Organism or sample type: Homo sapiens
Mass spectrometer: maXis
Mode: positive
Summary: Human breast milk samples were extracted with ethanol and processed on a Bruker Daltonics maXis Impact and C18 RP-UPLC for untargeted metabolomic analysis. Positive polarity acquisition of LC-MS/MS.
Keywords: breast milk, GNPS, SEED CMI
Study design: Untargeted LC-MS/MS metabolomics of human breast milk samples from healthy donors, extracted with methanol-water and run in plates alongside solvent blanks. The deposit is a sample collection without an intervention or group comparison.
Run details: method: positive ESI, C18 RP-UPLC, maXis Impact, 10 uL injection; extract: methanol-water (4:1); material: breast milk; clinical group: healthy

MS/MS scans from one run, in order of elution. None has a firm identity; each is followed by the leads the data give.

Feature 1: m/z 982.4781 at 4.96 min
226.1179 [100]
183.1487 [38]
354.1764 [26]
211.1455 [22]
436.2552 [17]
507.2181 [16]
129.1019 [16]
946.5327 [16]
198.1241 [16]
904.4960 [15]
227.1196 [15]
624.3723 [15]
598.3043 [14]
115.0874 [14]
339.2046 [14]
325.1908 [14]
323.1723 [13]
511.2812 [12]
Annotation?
Low-mass fragments fit 115.0874 C5H11N2O+. No formula scored well. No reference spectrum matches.

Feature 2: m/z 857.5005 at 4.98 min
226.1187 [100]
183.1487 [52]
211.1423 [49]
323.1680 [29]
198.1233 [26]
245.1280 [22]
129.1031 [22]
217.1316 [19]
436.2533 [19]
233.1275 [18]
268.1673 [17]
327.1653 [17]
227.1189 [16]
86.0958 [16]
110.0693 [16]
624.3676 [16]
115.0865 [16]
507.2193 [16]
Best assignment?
Low-mass fragments fit 115.0865 C5H11N2O+, 86.0958 C5H12N+. Possible markers: 86.0958 (leucine or isoleucine immonium). No formula scored well. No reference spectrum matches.

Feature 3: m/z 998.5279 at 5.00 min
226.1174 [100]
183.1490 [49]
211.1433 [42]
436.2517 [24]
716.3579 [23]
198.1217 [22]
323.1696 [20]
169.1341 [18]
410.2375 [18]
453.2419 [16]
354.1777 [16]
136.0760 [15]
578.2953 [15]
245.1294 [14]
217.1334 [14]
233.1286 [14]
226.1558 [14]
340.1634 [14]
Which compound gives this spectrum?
Low-mass fragments fit 169.1341 C9H17N2O+, 136.0760 C8H10NO+. Possible markers: 136.0760 (tyrosine immonium). No formula scored well. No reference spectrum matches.

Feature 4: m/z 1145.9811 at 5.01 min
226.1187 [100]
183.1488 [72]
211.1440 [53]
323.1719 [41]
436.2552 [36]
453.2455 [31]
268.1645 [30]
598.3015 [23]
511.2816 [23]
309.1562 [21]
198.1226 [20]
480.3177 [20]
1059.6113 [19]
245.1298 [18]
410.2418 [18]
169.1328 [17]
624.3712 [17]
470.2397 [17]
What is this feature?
No formula scored well. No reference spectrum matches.

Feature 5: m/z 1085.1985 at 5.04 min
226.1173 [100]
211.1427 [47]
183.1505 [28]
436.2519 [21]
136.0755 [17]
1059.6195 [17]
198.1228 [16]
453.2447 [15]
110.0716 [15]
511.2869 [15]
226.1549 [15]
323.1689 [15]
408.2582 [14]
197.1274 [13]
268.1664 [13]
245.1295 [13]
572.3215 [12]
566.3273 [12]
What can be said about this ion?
No formula scored well. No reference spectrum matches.

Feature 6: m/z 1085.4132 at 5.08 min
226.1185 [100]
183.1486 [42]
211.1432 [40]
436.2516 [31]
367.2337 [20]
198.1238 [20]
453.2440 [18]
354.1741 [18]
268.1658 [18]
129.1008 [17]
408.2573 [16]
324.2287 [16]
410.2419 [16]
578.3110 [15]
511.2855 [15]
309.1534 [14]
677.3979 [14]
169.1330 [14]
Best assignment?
No formula scored well. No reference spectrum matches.

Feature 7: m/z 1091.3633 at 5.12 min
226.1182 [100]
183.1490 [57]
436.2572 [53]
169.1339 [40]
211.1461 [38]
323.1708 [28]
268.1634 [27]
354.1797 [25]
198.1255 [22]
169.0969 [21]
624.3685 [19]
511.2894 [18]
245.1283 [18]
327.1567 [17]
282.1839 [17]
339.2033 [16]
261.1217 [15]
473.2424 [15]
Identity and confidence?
Low-mass fragments fit 169.1339 C9H17N2O+. No formula scored well. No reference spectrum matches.

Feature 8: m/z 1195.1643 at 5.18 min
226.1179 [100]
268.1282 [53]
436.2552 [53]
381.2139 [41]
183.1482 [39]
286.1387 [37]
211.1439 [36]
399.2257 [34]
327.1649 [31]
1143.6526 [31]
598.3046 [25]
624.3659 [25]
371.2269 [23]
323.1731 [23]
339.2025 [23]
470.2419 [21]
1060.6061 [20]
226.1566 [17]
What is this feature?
No formula scored well. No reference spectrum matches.

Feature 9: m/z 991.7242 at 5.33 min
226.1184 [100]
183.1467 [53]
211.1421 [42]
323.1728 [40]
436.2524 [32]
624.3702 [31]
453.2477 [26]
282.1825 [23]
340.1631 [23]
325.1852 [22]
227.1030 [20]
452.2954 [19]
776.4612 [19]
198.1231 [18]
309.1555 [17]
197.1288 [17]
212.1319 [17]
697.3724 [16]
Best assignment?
No formula scored well. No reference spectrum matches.

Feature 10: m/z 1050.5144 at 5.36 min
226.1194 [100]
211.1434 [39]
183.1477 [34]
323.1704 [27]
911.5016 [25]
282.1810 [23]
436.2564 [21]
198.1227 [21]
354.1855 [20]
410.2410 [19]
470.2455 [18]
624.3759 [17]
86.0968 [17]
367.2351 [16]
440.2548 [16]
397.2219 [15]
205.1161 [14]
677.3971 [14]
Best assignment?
Low-mass fragments fit 86.0968 C5H12N+. Possible markers: 86.0968 (leucine or isoleucine immonium). No formula scored well. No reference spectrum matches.
